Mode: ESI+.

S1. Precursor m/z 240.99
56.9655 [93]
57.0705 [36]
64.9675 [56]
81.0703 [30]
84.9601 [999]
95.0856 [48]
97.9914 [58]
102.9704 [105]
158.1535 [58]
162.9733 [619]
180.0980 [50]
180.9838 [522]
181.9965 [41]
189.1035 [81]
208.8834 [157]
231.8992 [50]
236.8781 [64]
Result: Reads as inorganic or metal-containing ion. Confidence 0.80. Elutes at 4.1 min.

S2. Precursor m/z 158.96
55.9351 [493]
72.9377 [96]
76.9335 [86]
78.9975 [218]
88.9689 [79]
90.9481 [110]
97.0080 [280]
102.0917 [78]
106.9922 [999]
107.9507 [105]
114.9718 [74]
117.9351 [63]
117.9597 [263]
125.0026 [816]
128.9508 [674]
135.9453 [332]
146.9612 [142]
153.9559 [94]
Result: Reads as inorganic or metal-containing ion. Confidence 0.80. Elutes at 4.1 min.

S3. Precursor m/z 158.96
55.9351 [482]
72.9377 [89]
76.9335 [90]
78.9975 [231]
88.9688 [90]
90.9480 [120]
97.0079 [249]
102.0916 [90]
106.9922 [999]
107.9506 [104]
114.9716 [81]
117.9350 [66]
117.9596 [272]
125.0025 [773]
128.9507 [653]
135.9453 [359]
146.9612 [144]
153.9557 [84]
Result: Reads as calcium adduct ion (CaC4H2NO2Na+). Confidence 0.69. Elutes at 4.0 min.

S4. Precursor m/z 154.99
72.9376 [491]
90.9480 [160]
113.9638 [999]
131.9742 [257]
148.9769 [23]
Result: Reads as inorganic or metal-containing ion. Confidence 0.80. Elutes at 4.1 min.

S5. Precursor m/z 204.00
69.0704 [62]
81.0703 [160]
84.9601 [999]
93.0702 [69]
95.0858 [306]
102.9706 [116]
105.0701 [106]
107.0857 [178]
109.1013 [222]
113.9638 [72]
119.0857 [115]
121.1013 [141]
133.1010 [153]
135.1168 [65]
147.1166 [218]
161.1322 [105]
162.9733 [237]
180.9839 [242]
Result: Reads as calcium adduct ion (CaC5H10NO3S+). Confidence 0.53. Elutes at 4.2 min.

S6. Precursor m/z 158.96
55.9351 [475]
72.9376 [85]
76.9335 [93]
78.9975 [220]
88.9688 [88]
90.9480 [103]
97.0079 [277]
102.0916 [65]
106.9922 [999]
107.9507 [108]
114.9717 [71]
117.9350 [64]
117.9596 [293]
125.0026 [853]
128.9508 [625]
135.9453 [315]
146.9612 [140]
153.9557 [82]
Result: Reads as calcium adduct ion (CaC4H2NO2Na+). Confidence 0.69. Elutes at 4.2 min.

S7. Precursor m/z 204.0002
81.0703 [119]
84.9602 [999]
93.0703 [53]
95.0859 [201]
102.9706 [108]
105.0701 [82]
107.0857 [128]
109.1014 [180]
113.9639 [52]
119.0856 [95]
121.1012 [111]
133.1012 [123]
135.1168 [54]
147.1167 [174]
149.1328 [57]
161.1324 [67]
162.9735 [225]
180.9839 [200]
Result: Reads as calcium adduct ion (CaC5H10NO3S+). Confidence 0.53. Elutes at 4.1 min.

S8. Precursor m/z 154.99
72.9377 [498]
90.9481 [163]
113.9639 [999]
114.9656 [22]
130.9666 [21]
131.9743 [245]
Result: Reads as inorganic or metal-containing ion. Confidence 0.80. Elutes at 4.1 min.

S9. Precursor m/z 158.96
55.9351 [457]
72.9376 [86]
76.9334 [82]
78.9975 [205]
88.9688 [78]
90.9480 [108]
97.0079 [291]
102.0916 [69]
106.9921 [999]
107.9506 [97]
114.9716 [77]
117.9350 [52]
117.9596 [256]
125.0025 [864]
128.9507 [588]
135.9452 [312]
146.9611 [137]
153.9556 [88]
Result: Reads as calcium adduct ion (CaC4H2NO2Na+). Confidence 0.69. Elutes at 4.1 min.

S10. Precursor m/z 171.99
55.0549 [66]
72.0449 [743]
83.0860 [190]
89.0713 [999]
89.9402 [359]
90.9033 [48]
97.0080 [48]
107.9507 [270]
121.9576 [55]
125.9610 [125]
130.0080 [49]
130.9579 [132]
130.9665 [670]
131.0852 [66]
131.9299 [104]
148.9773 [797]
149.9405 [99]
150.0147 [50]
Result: Reads as inorganic or metal-containing ion. Confidence 0.80. Elutes at 4.0 min.

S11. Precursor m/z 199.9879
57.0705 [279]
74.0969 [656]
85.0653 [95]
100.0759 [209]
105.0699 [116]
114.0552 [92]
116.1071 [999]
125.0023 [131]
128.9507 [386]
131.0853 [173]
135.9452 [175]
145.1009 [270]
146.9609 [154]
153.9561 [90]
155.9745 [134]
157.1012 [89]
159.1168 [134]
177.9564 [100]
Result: Reads as iron adduct ion (FeC5H8N2O3+). Confidence 0.96. Elutes at 4.1 min.

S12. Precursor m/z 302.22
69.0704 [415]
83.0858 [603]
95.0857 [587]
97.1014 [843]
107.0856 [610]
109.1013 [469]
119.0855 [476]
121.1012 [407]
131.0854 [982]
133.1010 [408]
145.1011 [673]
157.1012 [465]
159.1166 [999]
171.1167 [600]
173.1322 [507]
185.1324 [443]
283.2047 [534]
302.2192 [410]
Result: Best ion formula, uncertain: C20H29O2+. What was isolated is the M+1 isotope of that ion. Confidence 0.55. Elutes at 4.1 min.

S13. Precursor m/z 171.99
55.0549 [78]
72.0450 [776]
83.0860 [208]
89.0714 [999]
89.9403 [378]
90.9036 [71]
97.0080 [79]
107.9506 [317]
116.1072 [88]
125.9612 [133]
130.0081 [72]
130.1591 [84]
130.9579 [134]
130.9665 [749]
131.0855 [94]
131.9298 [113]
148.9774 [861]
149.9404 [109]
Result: Reads as inorganic or metal-containing ion. Confidence 0.80. Elutes at 4.1 min.

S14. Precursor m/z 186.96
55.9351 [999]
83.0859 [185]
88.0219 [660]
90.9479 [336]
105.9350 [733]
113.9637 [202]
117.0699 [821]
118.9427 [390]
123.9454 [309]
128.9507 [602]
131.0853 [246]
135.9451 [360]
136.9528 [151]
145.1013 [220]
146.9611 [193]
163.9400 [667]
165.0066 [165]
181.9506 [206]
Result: Reads as inorganic or metal-containing ion. Confidence 0.80. Elutes at 4.2 min.

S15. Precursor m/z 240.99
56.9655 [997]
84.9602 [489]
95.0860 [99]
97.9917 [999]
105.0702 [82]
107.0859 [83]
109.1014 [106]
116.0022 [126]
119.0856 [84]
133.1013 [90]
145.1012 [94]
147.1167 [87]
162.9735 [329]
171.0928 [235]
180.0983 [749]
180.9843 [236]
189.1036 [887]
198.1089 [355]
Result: Reads as inorganic or metal-containing ion. A better scan would help confirm this. Confidence 0.78. Elutes at 4.0 min.

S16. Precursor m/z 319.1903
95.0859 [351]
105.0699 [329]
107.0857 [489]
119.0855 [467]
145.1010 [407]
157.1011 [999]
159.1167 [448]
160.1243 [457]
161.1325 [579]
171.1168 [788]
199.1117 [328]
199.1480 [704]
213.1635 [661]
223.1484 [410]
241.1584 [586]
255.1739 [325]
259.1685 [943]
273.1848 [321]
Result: Fragments with one fitting formula: 171.1168 C13H15+, 161.1325 C12H17+, 159.1167 C12H15+, 157.1011 C12H13+, 119.0855 C9H11+, 107.0857 C8H11+, 105.0699 C8H9+, 95.0859 C7H11+. Elutes at 4.2 min.

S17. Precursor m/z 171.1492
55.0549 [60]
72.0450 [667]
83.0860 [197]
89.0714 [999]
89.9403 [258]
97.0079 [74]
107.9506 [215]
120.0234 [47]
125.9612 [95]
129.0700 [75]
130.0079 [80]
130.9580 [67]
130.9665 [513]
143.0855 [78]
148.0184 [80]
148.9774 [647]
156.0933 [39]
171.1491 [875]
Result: Fragments with one fitting formula: 89.0714 C3H9N2O+, 83.0860 C6H11+, 72.0450 C3H6NO+. Elutes at 4.0 min.

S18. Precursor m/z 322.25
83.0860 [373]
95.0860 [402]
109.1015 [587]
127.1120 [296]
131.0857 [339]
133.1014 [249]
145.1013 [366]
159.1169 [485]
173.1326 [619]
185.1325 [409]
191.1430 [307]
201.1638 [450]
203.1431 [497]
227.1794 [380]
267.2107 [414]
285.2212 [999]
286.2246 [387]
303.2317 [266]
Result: Fragments with one fitting formula: 173.1326 C13H17+, 159.1169 C12H15+, 131.0857 C10H11+, 127.1120 C8H15O+, 109.1015 C8H13+, 95.0860 C7H11+, 83.0860 C6H11+. Elutes at 4.0 min.

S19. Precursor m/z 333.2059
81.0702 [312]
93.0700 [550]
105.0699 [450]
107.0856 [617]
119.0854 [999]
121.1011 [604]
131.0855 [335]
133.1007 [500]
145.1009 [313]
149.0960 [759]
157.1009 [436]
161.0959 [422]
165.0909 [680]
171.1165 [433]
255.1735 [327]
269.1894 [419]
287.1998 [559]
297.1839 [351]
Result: Fragments with one fitting formula: 171.1165 C13H15+, 161.0959 C11H13O+, 157.1009 C12H13+, 149.0960 C10H13O+, 131.0855 C10H11+, 119.0854 C9H11+, 107.0856 C8H11+, 105.0699 C8H9+, 93.0700 C7H9+, 81.0702 C6H9+. Elutes at 4.2 min.

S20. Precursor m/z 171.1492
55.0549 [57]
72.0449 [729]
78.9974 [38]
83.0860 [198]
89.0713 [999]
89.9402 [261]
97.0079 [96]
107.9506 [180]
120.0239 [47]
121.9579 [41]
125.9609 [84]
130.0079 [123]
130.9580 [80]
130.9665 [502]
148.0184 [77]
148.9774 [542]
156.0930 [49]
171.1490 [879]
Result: Fragments with one fitting formula: 89.0713 C3H9N2O+, 83.0860 C6H11+, 72.0449 C3H6NO+. Elutes at 4.2 min.

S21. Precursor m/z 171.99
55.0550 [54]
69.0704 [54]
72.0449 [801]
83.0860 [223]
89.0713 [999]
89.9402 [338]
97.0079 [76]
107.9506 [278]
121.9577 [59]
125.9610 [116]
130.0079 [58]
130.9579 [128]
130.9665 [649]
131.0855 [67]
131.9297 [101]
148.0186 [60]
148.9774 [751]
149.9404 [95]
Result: Reads as inorganic or metal-containing ion. Confidence 0.80. Elutes at 4.1 min.

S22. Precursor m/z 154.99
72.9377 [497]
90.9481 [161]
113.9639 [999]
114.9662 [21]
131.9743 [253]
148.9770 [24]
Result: Reads as inorganic or metal-containing ion. Confidence 0.80. Elutes at 4.0 min.

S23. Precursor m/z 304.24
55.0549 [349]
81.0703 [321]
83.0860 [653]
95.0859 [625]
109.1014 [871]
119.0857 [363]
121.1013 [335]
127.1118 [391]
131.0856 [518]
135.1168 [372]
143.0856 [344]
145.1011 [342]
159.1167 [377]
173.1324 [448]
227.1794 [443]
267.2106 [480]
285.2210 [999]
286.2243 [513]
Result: Fragments with one fitting formula: 173.1324 C13H17+, 159.1167 C12H15+, 143.0856 C11H11+, 131.0856 C10H11+, 127.1118 C8H15O+, 119.0857 C9H11+, 109.1014 C8H13+, 95.0859 C7H11+, 83.0860 C6H11+, 81.0703 C6H9+. Elutes at 4.0 min.

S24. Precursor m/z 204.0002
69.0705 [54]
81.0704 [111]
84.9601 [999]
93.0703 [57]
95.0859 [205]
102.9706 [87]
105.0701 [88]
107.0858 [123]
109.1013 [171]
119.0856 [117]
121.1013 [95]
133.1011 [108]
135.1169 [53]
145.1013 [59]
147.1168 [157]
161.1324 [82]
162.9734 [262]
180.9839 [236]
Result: Reads as calcium adduct ion (CaC5H10NO3S+). Confidence 0.53. Elutes at 4.0 min.

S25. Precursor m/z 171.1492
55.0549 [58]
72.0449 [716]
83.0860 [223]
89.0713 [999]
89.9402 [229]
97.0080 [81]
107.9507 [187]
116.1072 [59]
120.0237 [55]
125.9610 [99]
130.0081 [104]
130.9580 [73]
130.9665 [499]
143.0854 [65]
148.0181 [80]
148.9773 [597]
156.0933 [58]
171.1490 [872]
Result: Fragments with one fitting formula: 116.1072 C6H14NO+, 89.0713 C3H9N2O+, 83.0860 C6H11+, 72.0449 C3H6NO+. Elutes at 4.1 min.

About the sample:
Organism or sample type: Euphorbiaceae
Instrument: Q-Exactive Plus
Preparation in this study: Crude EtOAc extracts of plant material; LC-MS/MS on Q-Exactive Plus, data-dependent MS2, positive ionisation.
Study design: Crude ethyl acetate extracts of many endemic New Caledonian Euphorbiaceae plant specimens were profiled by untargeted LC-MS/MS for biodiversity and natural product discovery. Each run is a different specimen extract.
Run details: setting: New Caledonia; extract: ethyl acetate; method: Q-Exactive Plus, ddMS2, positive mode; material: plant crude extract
Project: New Caledonian Euphorbiaceae part2
